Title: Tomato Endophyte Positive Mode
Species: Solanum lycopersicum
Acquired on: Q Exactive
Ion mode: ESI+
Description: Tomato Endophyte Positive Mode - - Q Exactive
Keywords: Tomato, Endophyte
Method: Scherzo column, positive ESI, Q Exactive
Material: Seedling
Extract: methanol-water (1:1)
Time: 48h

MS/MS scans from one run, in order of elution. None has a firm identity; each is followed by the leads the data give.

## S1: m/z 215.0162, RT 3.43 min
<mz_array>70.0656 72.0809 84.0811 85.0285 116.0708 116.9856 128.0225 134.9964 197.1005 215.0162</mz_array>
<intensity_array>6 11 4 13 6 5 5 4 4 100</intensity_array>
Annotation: Fragments with one fitting formula: 85.0285 C4H5O2+.

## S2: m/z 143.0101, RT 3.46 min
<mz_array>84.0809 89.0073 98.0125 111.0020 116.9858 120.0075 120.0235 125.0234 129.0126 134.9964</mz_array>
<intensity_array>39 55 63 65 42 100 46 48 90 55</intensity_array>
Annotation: Unknown.

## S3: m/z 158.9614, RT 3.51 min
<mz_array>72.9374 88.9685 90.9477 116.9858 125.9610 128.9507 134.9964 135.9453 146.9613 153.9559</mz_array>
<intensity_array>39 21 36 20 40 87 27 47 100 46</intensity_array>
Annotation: Reads as inorganic or metal-containing ion. (p = 0.80)

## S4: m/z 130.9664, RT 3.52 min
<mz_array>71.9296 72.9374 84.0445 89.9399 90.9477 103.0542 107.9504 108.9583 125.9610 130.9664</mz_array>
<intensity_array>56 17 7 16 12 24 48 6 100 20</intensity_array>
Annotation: Reads as inorganic or metal-containing ion. (p = 0.80)

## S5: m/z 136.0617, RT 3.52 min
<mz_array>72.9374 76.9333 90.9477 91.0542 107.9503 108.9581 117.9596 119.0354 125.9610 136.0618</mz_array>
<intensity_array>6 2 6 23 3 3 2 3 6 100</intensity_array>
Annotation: Best ion formula, uncertain: C5H6N5+.

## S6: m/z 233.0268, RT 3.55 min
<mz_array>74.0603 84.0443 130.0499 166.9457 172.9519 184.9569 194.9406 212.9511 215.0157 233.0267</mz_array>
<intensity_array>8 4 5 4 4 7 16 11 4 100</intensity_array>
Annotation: Best ion formula, uncertain: C6H10NaO8+.

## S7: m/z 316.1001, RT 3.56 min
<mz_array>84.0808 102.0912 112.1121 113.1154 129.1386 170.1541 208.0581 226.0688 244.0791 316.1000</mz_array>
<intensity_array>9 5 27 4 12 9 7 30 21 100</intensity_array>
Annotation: Likely N-Acetylmuramic Acid, CC(=O)NC1C(O)OC(CO)C(O)C1OC(C)C(=O)O (C11H19NO8, [M+Na]+). (p = 0.79).
Fragment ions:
  m/z 84.0808 C5H10N+
  m/z 102.0912 C5H12NO+
  m/z 112.1121 C7H14N+
  m/z 208.0581 C8H11NNaO4+ (loss of C3H8O4)
  m/z 226.0688 C8H13NNaO5+ (loss of C3H6O3)
  m/z 244.0791 C8H15NNaO6+ (loss of C3H4O2)
  m/z 316.1000 precursor
Chance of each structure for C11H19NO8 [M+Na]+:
  N-Acetylmuramic Acid, CC(=O)NC1C(O)OC(CO)C(O)C1OC(C)C(=O)O: 0.88
  other: 0.12

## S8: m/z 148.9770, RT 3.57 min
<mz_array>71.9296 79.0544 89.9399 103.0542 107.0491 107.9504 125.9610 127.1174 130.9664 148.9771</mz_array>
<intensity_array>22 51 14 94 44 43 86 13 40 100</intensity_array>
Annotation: Likely iron adduct ion: FeC2H7NO3+. (p = 0.97)

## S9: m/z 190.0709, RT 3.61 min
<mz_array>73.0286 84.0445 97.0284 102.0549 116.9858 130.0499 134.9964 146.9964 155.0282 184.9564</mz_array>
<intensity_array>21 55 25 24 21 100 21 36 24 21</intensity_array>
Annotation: [M+H]+ of C7H11NO5; best candidate, uncertain: N-acetyl-dl-glutamic acid, CC(=O)NC(CCC(=O)O)C(=O)O. (p = 0.59).
Fragment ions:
  m/z 73.0286 C3H5O2+ (loss of C4H7NO3)
  m/z 84.0445 C4H6NO+ (loss of C3H6O4)
  m/z 97.0284 C5H5O2+ (loss of C2H7NO3)
  m/z 102.0549 C4H8NO2+ (loss of C3H4O3)
  m/z 130.0499 C5H8NO3+ (loss of C2H4O2)
Chance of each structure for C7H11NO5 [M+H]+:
  N-acetyl-dl-glutamic acid, CC(=O)NC(CCC(=O)O)C(=O)O: 0.59
  other: 0.41

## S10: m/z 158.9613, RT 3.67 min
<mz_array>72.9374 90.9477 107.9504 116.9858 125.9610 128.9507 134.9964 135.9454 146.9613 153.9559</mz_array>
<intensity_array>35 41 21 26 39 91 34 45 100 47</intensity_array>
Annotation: Reads as inorganic or metal-containing ion. (p = 0.80)

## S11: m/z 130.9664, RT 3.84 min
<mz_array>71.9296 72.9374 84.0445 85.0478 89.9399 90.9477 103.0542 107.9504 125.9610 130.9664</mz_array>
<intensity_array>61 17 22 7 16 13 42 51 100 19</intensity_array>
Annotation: Reads as inorganic or metal-containing ion. (p = 0.80)

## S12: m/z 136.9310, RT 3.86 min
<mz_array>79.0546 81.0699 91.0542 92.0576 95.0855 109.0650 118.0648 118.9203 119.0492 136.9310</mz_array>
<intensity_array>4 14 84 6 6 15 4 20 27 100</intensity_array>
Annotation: Precursor loses H2O to 118.9203.

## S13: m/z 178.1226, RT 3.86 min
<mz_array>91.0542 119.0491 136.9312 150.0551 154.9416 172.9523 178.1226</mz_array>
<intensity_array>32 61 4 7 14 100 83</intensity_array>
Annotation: Best ion formula, uncertain: C11H16NO+.

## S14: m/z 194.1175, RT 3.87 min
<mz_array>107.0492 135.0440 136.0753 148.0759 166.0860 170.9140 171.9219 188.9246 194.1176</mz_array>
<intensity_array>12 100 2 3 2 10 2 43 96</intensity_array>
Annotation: [M]+ of C11H16NO2; best candidate, uncertain: (4-carboxyphenyl)methyl-trimethylazanium, C[N+](C)(C)Cc1ccc(C(=O)O)cc1. (p = 0.53).
Fragment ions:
  m/z 107.0492 C7H7O+ (loss of C4H9NO)
  m/z 135.0440 C8H7O2+ (loss of C3H9N)
  m/z 194.1176 precursor
Chance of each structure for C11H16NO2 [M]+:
  (4-carboxyphenyl)methyl-trimethylazanium, C[N+](C)(C)Cc1ccc(C(=O)O)cc1: 0.53
  (3-carboxyphenyl)methyl-trimethylazanium, C[N+](C)(C)Cc1cccc(C(=O)O)c1: 0.03
  other: 0.44

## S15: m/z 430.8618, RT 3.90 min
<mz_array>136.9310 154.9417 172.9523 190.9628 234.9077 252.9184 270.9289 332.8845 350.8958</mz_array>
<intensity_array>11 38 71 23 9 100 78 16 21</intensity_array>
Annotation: Reads as inorganic or metal-containing ion. (p = 0.80)
